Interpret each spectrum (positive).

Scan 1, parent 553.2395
(97.0647, 22) [C6H9O+] (113.0595, 100) [C6H9O2+] (114.0629, 4) (115.0752, 24) [C6H11O2+] (141.0909, 9) [C8H13O2+] (159.1014, 12) [C8H15O3+] (195.0415, 6) [C11H8NaO2+] (203.0616, 20) (213.0519, 22) [C11H10NaO3+] (309.1085, 6) [C17H18NaO4+]
Tentative composition C29H38NaO9+. (p = 0.60). Retention 4.0 min.

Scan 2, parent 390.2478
(101.0597, 18) [C5H9O2+] (111.0439, 43) [C6H7O2+] (113.0596, 100) [C6H9O2+] (115.0753, 25) [C6H11O2+] (129.0544, 24) [C6H9O3+] (169.0859, 13) [C9H13O3+] (187.0963, 82) [C9H15O4+] (264.1594, 13) (273.1689, 11) [C14H25O5+] (373.1852, 69)
Tentative composition C19H36NO7+. (p = 0.82). Retention 4.1 min.

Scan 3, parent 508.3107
(97.0647, 5) [C6H9O+] (113.0595, 100) [C6H9O2+] (115.0752, 30) [C6H11O2+] (131.0701, 6) [C6H11O3+] (141.0907, 6) [C8H13O2+] (159.1014, 5) [C8H15O3+] (245.1379, 11) [C12H21O5+] (473.2742, 4)
Tentative composition C24H46NO10+. (p = 0.73). Retention 4.1 min.

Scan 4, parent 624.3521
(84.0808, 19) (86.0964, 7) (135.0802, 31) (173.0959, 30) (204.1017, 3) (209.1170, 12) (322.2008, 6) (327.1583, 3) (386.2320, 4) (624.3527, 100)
Candidate ion formulas, none certain: C36H50NO8+ 0.72. Assuming C36H50NO8+: fragments: 386.2320 C23H32NO4+, 327.1583 C20H23O4+, 322.2008 C18H28NO4+, 209.1170 C12H17O3+, 204.1017 C12H14NO2+, 173.0959 C12H13O+, 135.0802 C9H11O+, 86.0964 C5H12N+, 84.0808 C5H10N+. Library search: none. Retention 4.1 min.

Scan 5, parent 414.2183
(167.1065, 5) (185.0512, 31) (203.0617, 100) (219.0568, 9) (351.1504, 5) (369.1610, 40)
Precursor loses C2H7N to 369.1610. Candidate ion formulas, none certain: C24H33NO3P+ 0.36. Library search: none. Retention 4.2 min.

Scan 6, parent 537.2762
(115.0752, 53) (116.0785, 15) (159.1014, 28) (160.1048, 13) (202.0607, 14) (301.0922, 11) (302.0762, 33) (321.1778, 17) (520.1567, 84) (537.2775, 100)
Low-mass fragments fit 159.1014 C8H15O3+, 115.0752 C6H11O2+. No confident formula. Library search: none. Retention 4.2 min.

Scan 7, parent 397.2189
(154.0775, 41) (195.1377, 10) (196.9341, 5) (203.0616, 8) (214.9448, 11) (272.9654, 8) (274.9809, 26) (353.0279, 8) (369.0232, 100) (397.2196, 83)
Composition C19H34NaO7+; not identified further. Another ion of the same compound would help confirm this. Retention 4.2 min.

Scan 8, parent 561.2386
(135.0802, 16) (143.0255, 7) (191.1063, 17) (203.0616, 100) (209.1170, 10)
Candidate ion formulas, none certain: C32H34FN2O6+ 0.80; C33H38O6P+ 0.18. The first would be C32H33FN2O6 as [M+H]+. Assuming C32H34FN2O6+: fragment formulas: 209.1170 C12H17O3+, 203.0616 C11H8FN2O+, 191.1063 C12H15O2+, 143.0255 C5H4FN2O2+, 135.0802 C9H11O+. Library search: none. Retention 4.2 min.

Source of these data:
Organism: Homo sapiens
MS platform: Q Exactive
Extract: methanol-water (1:1)
Material: tooth powder
Clinical group: no disease reported
Method: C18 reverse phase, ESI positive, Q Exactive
Project: phase2 1000 teeth
